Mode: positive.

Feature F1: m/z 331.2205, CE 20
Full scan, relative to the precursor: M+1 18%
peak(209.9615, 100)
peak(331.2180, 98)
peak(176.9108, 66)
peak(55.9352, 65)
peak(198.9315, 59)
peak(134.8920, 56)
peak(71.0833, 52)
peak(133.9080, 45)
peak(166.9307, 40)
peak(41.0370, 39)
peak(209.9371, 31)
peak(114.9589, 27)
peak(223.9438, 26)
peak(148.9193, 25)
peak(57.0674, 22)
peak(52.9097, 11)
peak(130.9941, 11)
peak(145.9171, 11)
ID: Small ions: 71.0833 C5H11+, 41.0370 C3H5+. Elutes at 26.7 min.

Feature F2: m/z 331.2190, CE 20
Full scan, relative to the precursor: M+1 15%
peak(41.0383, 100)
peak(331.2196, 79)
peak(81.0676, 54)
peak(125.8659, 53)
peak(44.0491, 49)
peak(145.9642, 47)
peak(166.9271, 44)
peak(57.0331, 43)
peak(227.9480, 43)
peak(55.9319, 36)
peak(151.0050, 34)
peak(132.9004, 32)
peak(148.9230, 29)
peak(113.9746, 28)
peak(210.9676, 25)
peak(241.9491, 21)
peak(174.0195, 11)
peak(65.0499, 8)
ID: Small ions: 57.0331 C3H5O+, 44.0491 C2H6N+, 41.0383 C3H5+. Elutes at 26.7 min.

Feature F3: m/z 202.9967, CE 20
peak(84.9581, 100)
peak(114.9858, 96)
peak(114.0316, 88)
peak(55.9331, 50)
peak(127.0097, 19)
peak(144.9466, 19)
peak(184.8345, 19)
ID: Reads as inorganic or metal-containing ion. A better scan would help confirm this. Elutes at 26.7 min.

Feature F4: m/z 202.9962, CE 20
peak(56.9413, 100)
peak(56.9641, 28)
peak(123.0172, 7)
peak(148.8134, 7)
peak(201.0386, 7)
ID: Reads as inorganic or metal-containing ion. The spectrum may be mixed. Elutes at 26.7 min.

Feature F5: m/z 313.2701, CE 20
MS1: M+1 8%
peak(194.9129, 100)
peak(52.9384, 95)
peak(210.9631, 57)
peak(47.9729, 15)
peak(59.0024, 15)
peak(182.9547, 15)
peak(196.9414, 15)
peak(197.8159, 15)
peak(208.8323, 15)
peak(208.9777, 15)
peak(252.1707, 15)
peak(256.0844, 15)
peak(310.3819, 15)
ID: Best ion formula, uncertain: C19H37O3+. A better scan would help confirm this. Much of the strong signal is not assigned to this ion. Elutes at 26.7 min.

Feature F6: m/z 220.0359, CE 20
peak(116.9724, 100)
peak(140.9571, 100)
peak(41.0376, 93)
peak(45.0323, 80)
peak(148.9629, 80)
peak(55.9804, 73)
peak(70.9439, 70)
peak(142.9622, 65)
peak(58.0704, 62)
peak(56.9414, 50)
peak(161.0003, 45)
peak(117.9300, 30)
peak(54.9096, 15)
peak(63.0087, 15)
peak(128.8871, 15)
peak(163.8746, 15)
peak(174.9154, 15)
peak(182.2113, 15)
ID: Reads as inorganic or metal-containing ion. Elutes at 26.7 min.

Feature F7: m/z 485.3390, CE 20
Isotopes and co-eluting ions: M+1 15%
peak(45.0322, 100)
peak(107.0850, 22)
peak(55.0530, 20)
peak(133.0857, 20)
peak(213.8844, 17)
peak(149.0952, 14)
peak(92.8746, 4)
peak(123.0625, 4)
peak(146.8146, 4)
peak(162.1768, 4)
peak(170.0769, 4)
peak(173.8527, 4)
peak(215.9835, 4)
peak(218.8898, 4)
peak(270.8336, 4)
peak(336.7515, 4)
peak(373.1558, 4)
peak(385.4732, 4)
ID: Ranked ion formulas (unconfirmed): C26H49N2O4S+ (53% of fragment height). Small ions: 55.0530 C4H7+, 45.0322 C2H5O+. Elutes at 26.7 min.

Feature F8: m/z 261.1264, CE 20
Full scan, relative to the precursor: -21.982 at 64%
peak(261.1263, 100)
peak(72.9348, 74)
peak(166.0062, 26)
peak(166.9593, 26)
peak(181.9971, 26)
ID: Ion formula C10H22NaO6+; adduct and structure open. This ion alone may not settle the call. Much of the strong signal is not assigned to this ion. Elutes at 26.7 min.

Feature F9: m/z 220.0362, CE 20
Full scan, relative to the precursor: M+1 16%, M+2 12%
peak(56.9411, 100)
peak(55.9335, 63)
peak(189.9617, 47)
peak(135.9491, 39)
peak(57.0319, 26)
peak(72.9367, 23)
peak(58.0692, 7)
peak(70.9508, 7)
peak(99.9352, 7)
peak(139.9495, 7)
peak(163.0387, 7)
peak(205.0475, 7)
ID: Reads as inorganic or metal-containing ion. Elutes at 26.7 min.

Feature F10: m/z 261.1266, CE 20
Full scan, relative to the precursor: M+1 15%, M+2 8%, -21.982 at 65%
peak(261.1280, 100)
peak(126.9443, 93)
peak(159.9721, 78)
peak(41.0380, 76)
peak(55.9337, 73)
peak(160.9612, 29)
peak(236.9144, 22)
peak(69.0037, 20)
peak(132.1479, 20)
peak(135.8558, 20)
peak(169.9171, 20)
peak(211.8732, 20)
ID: Best ion formula, uncertain: C10H22NaO6+. This ion alone may not settle the call. Much of the strong signal is not assigned to this ion. Elutes at 26.7 min.

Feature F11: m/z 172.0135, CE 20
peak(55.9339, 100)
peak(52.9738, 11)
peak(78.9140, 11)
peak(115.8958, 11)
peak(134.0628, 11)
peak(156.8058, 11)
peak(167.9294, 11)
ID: Reads as inorganic or metal-containing ion. Elutes at 26.7 min.

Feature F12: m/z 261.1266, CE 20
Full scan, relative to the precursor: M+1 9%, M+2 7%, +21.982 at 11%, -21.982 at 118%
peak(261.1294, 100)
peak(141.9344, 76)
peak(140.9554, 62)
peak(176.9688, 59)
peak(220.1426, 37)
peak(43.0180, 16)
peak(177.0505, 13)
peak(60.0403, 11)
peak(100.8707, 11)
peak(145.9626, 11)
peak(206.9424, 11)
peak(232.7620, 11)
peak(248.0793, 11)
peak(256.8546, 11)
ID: Ion formula C10H22NaO6+; adduct and structure open. This ion alone may not settle the call. Much of the strong signal is not assigned to this ion. Elutes at 26.7 min.

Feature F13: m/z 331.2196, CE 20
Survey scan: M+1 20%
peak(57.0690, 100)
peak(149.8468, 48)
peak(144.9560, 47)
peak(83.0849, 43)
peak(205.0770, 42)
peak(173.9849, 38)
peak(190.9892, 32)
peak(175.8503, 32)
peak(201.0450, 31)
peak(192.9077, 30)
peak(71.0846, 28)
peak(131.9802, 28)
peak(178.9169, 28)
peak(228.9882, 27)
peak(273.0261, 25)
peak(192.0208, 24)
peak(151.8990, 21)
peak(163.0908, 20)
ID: Small ions: 83.0849 C6H11+, 71.0846 C5H11+, 57.0690 C4H9+. Elutes at 26.7 min.

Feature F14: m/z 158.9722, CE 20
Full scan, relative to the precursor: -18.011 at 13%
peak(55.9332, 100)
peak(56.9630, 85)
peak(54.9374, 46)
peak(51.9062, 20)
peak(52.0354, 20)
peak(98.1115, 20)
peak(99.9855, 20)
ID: Reads as inorganic or metal-containing ion. Elutes at 26.7 min.

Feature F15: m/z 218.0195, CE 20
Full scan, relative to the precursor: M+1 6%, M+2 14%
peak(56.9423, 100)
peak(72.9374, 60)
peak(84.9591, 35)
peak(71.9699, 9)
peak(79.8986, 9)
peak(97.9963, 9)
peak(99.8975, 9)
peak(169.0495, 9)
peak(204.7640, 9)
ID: Reads as inorganic or metal-containing ion. Elutes at 26.7 min.

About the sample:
Sample origin: Homo sapiens
Mass spectrometer: Bruker TIMS tof MS
Preparation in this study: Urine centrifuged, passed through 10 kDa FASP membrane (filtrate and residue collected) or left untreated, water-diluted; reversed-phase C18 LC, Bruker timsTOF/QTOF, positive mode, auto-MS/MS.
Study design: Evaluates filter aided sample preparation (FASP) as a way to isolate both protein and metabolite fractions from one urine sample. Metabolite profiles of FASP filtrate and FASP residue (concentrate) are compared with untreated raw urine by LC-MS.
Sample metadata: extract: untreated raw urine; material: urine; factor: Metabolite peak Area; sample source: Urine
Project: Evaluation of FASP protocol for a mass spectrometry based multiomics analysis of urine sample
